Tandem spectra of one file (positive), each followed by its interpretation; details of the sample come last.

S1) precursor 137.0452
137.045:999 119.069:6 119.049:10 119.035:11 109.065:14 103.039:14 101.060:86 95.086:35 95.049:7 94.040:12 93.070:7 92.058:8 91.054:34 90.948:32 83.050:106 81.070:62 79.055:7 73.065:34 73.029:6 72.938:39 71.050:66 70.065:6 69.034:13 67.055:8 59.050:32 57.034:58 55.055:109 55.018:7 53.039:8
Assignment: Precursor loses HNCO to 94.040. Ion formula probably C5H5N4O+. This scan alone may not settle the call. Retention 111 s.

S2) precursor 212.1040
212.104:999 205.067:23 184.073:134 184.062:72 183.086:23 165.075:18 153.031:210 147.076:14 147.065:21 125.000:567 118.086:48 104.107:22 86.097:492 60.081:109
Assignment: Precursor loses C2H4 to 184.073, C3H9N to 153.031. [M]+ of C7H19NO4P, probably 2-[ethoxy(hydroxy)phosphoryl]oxyethyl-trimethylazanium, CCOP(=O)(O)OCC[N+](C)(C)C. Retention 111 s.
Possible structures for C7H19NO4P [M]+ (probability): 2-[ethoxy(hydroxy)phosphoryl]oxyethyl-trimethylazanium, CCOP(=O)(O)OCC[N+](C)(C)C, p=0.78; not listed, p=0.22

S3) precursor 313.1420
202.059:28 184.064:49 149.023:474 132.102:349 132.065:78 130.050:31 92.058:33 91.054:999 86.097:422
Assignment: Small ions: 132.065 C5H10NO3+, 91.054 C7H7+, 86.097 C5H12N+. Retention 111 s.

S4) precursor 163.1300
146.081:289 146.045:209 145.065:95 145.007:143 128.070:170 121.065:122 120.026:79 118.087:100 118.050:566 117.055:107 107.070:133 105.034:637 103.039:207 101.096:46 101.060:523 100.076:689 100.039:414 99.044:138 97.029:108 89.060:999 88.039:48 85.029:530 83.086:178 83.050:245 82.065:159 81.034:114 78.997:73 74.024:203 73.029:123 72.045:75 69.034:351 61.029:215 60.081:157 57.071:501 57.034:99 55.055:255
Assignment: Small ions: 118.087 C5H12NO2+, 89.060 C4H9O2+. Retention 112 s.

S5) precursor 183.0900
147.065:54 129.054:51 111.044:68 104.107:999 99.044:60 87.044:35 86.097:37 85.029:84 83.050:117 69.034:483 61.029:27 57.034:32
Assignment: Small ions: 111.044 C6H7O2+, 104.107 C5H14NO+. Retention 112 s.

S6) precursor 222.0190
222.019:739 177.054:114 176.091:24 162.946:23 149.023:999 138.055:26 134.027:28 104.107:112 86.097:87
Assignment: Ion formula probably C5H13KNO4S+. Another ion of the same compound would help confirm this. Retention 112 s.

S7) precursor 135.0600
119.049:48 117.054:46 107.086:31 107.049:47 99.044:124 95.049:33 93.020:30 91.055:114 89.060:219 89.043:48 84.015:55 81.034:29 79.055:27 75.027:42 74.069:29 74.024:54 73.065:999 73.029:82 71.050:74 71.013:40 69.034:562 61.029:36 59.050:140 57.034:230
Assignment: Small ions: 73.065 C4H9O+, 71.050 C4H7O+, 59.050 C3H7O+, 57.034 C3H5O+. Retention 113 s.

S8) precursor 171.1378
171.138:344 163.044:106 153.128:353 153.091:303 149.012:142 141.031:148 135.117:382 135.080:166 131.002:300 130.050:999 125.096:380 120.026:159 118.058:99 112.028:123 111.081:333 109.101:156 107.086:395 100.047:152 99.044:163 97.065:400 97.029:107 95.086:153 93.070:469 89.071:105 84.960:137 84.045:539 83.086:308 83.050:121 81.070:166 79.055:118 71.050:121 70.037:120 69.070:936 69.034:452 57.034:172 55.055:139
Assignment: Precursor loses H2O to 153.128, 2 H2O to 135.117, C2H6O to 125.096. C10H19O2+; most likely C10H18O2 as [M+H]+. No structure assigned. Retention 113 s.

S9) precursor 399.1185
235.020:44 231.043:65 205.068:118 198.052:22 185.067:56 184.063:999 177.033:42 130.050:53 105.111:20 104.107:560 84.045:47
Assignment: Small ions: 130.050 C5H8NO3+, 104.107 C5H14NO+. Retention 113 s.

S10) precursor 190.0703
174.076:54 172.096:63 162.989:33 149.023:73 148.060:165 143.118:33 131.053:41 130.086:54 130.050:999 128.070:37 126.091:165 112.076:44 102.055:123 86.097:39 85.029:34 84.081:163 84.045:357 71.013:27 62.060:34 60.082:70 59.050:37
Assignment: Precursor loses C2H2O to 148.060, C2H4O2 to 130.050. Assigned ions: 130.050 C5H8NO3+, 84.045 C4H6NO+. [M+H]+ of C7H11NO5, probably N-acetyl-dl-glutamic acid, CC(=O)NC(CCC(=O)O)C(=O)O. Retention 114 s.
Possible structures for C7H11NO5 [M+H]+ (probability): N-acetyl-dl-glutamic acid, CC(=O)NC(CCC(=O)O)C(=O)O, p=0.84; not listed, p=0.16

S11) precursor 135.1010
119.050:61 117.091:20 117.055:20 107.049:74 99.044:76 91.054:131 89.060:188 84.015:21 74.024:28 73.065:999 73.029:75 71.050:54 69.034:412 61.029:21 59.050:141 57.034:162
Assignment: Precursor loses C2H6O to 89.060. Peaks explained: 73.065 C4H9O+, 69.034 C4H5O+. [M+H]+ of C6H14O3, probably 2-(2-Ethoxyethoxy)ethanol, CCOCCOCCO. Retention 114 s.
Possible structures for C6H14O3 [M+H]+ (probability): 2-(2-Ethoxyethoxy)ethanol, CCOCCOCCO, p=0.77; not listed, p=0.23

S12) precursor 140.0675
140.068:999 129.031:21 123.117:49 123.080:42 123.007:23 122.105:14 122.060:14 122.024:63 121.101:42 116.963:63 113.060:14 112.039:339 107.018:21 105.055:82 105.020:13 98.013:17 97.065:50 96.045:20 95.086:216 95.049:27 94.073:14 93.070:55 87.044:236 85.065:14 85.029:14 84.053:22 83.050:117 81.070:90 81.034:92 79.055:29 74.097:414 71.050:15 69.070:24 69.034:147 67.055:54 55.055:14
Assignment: Ion formula probably C5H11NNaO2+. This spectrum alone may not be enough to confirm it. Retention 114 s.

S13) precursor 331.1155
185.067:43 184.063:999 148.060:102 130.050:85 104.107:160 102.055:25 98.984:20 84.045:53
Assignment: Small ions: 130.050 C5H8NO3+, 104.107 C5H14NO+, 84.045 C4H6NO+. Retention 115 s.

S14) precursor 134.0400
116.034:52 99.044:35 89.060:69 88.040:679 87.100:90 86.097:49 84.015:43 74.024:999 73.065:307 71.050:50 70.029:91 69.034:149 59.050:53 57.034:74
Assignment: Small ions: 89.060 C4H9O2+, 73.065 C4H9O+, 70.029 C3H4NO+, 59.050 C3H7O+, 57.034 C3H5O+. Retention 115 s.

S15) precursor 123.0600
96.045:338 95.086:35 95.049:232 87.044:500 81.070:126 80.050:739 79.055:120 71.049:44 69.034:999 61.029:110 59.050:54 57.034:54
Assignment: Small ions: 59.050 C3H7O+. Retention 115 s.

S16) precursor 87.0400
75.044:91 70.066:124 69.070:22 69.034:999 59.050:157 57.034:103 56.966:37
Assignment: Unknown. Retention 116 s.

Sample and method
Listed for the study as a whole: Bacteria, Fungi
Mass spectrometer: Q Exactive Plus
Material: building material coupon swab
Setting: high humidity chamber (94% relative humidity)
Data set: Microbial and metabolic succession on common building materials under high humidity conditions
